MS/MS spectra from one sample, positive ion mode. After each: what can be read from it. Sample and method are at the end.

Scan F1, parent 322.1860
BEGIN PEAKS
- peak 306.162 I=20
- peak 305.159 I=96 (C14H25O7+ (NH3 lost))
- peak 261.133 I=11 (C12H21O6+ (C2H7NO lost))
- peak 218.110 I=5
- peak 217.107 I=44 (C10H17O5+)
- peak 174.084 I=7
- peak 173.081 I=67
- peak 156.074 I=10
- peak 155.070 I=100
- peak 129.055 I=5 (C6H9O3+)
- peak 111.044 I=18 (C6H7O2+)
- peak 89.060 I=6 (C4H9O2+)
- peak 83.050 I=5 (C5H7O+)
END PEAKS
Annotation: [M+NH4]+ of C14H24O7; best candidate, uncertain: 1,4,7,10,13-pentaoxacyclononadecane-14,19-dione, O=C1CCCCC(=O)OCCOCCOCCOCCO1. Retention 178 s.
Structure candidates for C14H24O7 [M+NH4]+, most likely first: 1,4,7,10,13-pentaoxacyclononadecane-14,19-dione, O=C1CCCCC(=O)OCCOCCOCCOCCO1 (0.52); other (0.48)

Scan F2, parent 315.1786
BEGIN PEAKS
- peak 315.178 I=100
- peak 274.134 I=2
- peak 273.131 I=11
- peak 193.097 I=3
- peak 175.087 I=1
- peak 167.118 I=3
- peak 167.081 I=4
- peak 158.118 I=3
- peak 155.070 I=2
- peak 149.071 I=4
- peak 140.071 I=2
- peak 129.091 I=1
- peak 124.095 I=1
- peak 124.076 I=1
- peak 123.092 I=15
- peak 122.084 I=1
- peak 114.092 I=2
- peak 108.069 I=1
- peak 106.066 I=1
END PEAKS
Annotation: Ion formula C14H28NaO6+; adduct and structure open. Another ion of the same compound would help confirm this. Retention 179 s.

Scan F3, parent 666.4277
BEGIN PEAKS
- peak 193.097 I=5
- peak 177.112 I=17 (C8H17O4+)
- peak 147.101 I=35 (C7H15O3+ (*CCOCCOCCOC))
- peak 133.086 I=61 (C6H13O3+)
- peak 131.070 I=6 (C6H11O3+)
- peak 117.091 I=7 (C6H13O2+)
- peak 104.079 I=6
- peak 103.076 I=100 (C5H11O2+ (*CCOCCOC))
- peak 89.060 I=96 (C4H9O2+)
- peak 87.045 I=15 (C4H7O2+)
END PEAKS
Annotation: Likely COCCOCCOCCOCCOCCOCCOCCOCCOCCOCCOCCOCCOCCOCCO (C29H60O15, [M+NH4]+). Class: Organooxygen compounds. Retention 179 s.
Structure candidates for C29H60O15 [M+NH4]+, most likely first: COCCOCCOCCOCCOCCOCCOCCOCCOCCOCCOCCOCCOCCOCCO (0.72); other (0.28)

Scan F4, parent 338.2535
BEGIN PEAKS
- peak 338.253 I=100 (C16H36NO6+ (precursor))
- peak 293.199 I=3 (C14H29O6+ (C2H7N lost))
- peak 219.080 I=1
- peak 217.107 I=11
- peak 193.100 I=7
- peak 192.079 I=4
- peak 188.211 I=1
- peak 177.115 I=2
- peak 175.088 I=2
- peak 173.119 I=2 (C9H17O3+)
- peak 173.081 I=8
- peak 158.120 I=12
- peak 155.070 I=8
- peak 149.073 I=17
- peak 147.101 I=21 (C7H15O3+)
- peak 133.088 I=10 (C6H13O3+)
- peak 129.091 I=9 (C7H13O2+)
- peak 129.055 I=2 (C6H9O3+)
- peak 123.118 I=1 (C9H15+)
- peak 123.093 I=15
- peak 117.092 I=2 (C6H13O2+)
- peak 114.092 I=20
- peak 111.045 I=3 (C6H7O2+)
- peak 104.080 I=2
- peak 103.076 I=32 (C5H11O2+)
- peak 102.093 I=2
- peak 100.077 I=2
- peak 99.045 I=1 (C5H7O2+)
- peak 89.060 I=14 (C4H9O2+)
- peak 87.045 I=25 (C4H7O2+)
- peak 85.066 I=2 (C5H9O+)
- peak 83.087 I=2 (C6H11+)
- peak 83.050 I=2 (C5H7O+)
- peak 81.071 I=2 (C6H9+)
END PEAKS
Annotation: Tentative composition C16H36NO6+. This scan alone may not settle the call. Retention 180 s.

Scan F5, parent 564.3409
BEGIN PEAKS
- peak 235.099 I=9
- peak 191.073 I=20 (C8H15O3S+)
- peak 165.058 I=6 (C6H13O3S+)
- peak 147.101 I=29 (C7H15O3+)
- peak 147.047 I=37 (C6H11O2S+)
- peak 121.033 I=5 (C4H9O2S+)
- peak 104.079 I=5
- peak 103.076 I=100 (C5H11O2+)
- peak 95.016 I=14 (C2H7O2S+)
- peak 89.060 I=6 (C4H9O2+)
END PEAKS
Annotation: Tentative composition C24H54NO11S+. Retention 180 s.

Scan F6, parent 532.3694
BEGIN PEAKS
- peak 532.369 I=44 (C24H54NO11+ (precursor))
- peak 385.244 I=7 (C17H37O9+)
- peak 193.097 I=36
- peak 177.112 I=7 (C8H17O4+)
- peak 149.071 I=16
- peak 147.102 I=37 (C7H15O3+)
- peak 133.088 I=24 (C6H13O3+)
- peak 123.092 I=23
- peak 104.080 I=5
- peak 103.076 I=100 (C5H11O2+)
- peak 102.092 I=11
- peak 89.060 I=35 (C4H9O2+)
- peak 88.077 I=5
- peak 87.045 I=7 (C4H7O2+)
END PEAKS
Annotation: Tentative composition C24H54NO11+. Retention 180 s.
Structure candidates for C24H50O11 [M+NH4]+, most likely first: COCCOCCOCCOCCOCCOCCOCCOCCOCCOCCOC(C)C (0.38); other (0.62)

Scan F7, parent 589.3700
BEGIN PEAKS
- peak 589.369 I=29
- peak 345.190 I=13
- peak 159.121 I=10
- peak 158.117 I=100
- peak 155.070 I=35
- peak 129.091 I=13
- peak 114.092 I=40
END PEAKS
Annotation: Tentative composition C26H54NO13+. What was isolated is the M+1 isotope of that ion. Retention 181 s.

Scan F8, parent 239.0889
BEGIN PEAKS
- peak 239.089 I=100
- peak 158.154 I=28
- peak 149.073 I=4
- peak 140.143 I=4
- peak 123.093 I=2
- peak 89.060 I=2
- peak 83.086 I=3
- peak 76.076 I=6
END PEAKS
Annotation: Ion formula C10H16NaO5+; adduct and structure open. Another ion of the same compound would help confirm this. Retention 181 s.

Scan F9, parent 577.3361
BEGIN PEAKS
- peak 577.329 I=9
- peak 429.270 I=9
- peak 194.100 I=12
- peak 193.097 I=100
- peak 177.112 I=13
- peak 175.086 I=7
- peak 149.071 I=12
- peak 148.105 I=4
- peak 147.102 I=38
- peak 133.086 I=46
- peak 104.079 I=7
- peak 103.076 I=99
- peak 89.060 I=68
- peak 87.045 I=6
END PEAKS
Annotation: Fragments with one fitting formula: 89.060 C4H9O2+, 87.045 C4H7O2+. Commonly read as 89.060 (polyethylene glycol unit), though other structures fit. Retention 181 s.

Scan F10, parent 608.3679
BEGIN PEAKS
- peak 235.099 I=9
- peak 191.073 I=22 (C8H15O3S+)
- peak 165.058 I=6 (C6H13O3S+)
- peak 147.101 I=32 (C7H15O3+)
- peak 147.047 I=41 (C6H11O2S+)
- peak 121.032 I=5 (C4H9O2S+)
- peak 117.091 I=4 (C6H13O2+)
- peak 104.080 I=6
- peak 103.076 I=100 (C5H11O2+)
- peak 95.016 I=17 (C2H7O2S+)
- peak 89.060 I=5 (C4H9O2+)
END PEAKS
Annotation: Tentative composition C26H58NO12S+. Retention 182 s.

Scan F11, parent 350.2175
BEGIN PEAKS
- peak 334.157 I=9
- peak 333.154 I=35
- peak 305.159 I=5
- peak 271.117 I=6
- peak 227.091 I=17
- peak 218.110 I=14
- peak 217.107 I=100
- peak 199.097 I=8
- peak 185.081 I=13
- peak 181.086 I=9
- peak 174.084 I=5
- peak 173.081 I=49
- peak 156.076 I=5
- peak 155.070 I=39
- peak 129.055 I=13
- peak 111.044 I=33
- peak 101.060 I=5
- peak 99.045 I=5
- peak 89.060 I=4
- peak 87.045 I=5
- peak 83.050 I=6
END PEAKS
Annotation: Fragments with one fitting formula: 87.045 C4H7O2+. Formula candidates: C16H32NO7+ (66% of fragment height). Retention 183 s.

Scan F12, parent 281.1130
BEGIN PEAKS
- peak 238.090 I=7
- peak 237.087 I=40 (C11H13N2O4+ (C2H4O lost))
- peak 220.080 I=15
- peak 219.076 I=100 (C11H11N2O3+ (C2H6O2 lost))
- peak 194.101 I=4
- peak 193.097 I=29 (C10H13N2O2+ (C3H4O3 lost))
- peak 193.061 I=6 (C9H9N2O3+ (C4H8O2 lost))
- peak 175.050 I=17 (C9H7N2O2+)
- peak 149.071 I=10 (C8H9N2O+)
- peak 147.055 I=10 (C8H7N2O+)
- peak 121.076 I=4 (C7H9N2+)
- peak 107.071 I=30 (C4H11O3+)
- peak 89.060 I=30 (C4H9O2+)
END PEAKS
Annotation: Ion formula C13H17N2O5+; adduct and structure open. Class: Benzene and substituted derivatives. This scan alone may not settle the call. Retention 183 s.
Structure candidates, most likely first: Cc1ccc(NC(=O)OCCO)cc1NC(=O)OCCO as [M+H-H2O]+ (0.27); C=COC(=O)Nc1cc(NC(=O)OCCO)ccc1C as [M+H]+ (in silico) (0.03); other (0.70)

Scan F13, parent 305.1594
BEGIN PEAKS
- peak 305.159 I=18 (C14H25O7+ (precursor))
- peak 261.133 I=7 (C12H21O6+ (C2H4O lost))
- peak 217.107 I=21 (C10H17O5+ (C4H8O2 lost))
- peak 202.143 I=4
- peak 193.097 I=4
- peak 174.084 I=5
- peak 173.081 I=47
- peak 167.118 I=4
- peak 158.118 I=6
- peak 156.074 I=11
- peak 155.070 I=100
- peak 149.071 I=10
- peak 129.055 I=8 (C6H9O3+)
- peak 127.075 I=7 (C7H11O2+)
- peak 123.092 I=18
- peak 114.091 I=6
- peak 111.044 I=18 (C6H7O2+)
- peak 89.060 I=7 (C4H9O2+)
- peak 83.050 I=11 (C5H7O+)
END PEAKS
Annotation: C14H25O7+; most likely C14H24O7 as [M+H]+. No structure assigned. Retention 183 s.
Structure candidates, most likely first: 1,4,7,10,13-pentaoxacyclononadecane-14,19-dione, O=C1CCCCC(=O)OCCOCCOCCOCCO1 as [M+H]+ (0.37); bis[2-(2-hydroxyethoxy)ethyl] hexanedioate, O=C(CCCCC(=O)OCCOCCO)OCCOCCO as [M+H-H2O]+ (0.08); other (0.55)

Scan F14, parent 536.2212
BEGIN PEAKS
- peak 536.221 I=100 (C23H35N3NaO10+ (precursor))
- peak 520.207 I=1
- peak 519.195 I=5 (C23H32N2NaO10+ (NH3 lost))
- peak 431.150 I=1
- peak 345.152 I=5
- peak 327.145 I=1
- peak 232.072 I=1
- peak 219.080 I=1
- peak 188.081 I=1
- peak 172.207 I=1 (C11H26N+)
- peak 158.119 I=1 (C8H16NO2+)
- peak 149.072 I=1 (C8H9N2O+)
- peak 140.070 I=2
- peak 123.093 I=3 (C7H11N2+)
- peak 114.093 I=3 (C6H12NO+)
- peak 103.076 I=1 (C5H11O2+)
- peak 89.061 I=1 (C4H9O2+)
- peak 88.998 I=1
END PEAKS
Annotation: C23H35N3NaO10+; most likely C23H35N3O10 as [M+Na]+. No structure assigned. Another ion of the same compound would help confirm this. Retention 184 s.

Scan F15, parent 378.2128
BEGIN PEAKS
- peak 378.212 I=43 (C17H32NO8+ (precursor))
- peak 335.207 I=100 (C16H31O7+ (HNCO lost))
- peak 333.161 I=9
- peak 248.139 I=58
- peak 217.107 I=29 (C10H17O5+)
- peak 177.115 I=7
- peak 173.083 I=10
- peak 158.120 I=8
- peak 155.070 I=9
- peak 149.073 I=6
- peak 147.102 I=9 (C7H15O3+)
- peak 133.088 I=23 (C6H13O3+)
- peak 123.093 I=5
- peak 114.092 I=20 (C6H12NO+)
- peak 111.046 I=6 (C6H7O2+)
- peak 103.076 I=34 (C5H11O2+)
- peak 100.077 I=8 (C5H10NO+)
- peak 97.054 I=8
- peak 89.060 I=36 (C4H9O2+)
- peak 88.076 I=44 (C4H10NO+)
- peak 87.045 I=7 (C4H7O2+)
END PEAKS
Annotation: Tentative composition C17H32NO8+. This scan alone may not settle the call. Retention 184 s.

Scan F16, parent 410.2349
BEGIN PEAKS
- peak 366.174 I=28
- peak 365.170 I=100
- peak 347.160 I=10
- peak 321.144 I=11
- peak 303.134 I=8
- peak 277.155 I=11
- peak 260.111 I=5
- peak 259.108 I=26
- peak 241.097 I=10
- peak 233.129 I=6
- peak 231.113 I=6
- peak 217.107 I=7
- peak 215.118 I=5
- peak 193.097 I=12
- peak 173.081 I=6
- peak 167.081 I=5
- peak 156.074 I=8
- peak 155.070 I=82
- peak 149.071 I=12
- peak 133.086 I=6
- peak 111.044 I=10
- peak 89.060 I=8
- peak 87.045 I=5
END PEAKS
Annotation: Tentative composition C18H36NO9+. This scan alone may not settle the call. Retention 184 s.

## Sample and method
Species: Homo sapiens
MS platform: Q Exactive
Study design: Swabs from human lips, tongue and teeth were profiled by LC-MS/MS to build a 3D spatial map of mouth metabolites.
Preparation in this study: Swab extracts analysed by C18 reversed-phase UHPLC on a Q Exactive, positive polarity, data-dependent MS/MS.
Method: C18 RP-UHPLC, Q Exactive, positive mode
Material: mouth swab
Title: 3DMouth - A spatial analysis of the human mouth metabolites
Tags: Human, Swab, Mouth, Teeth
Accession: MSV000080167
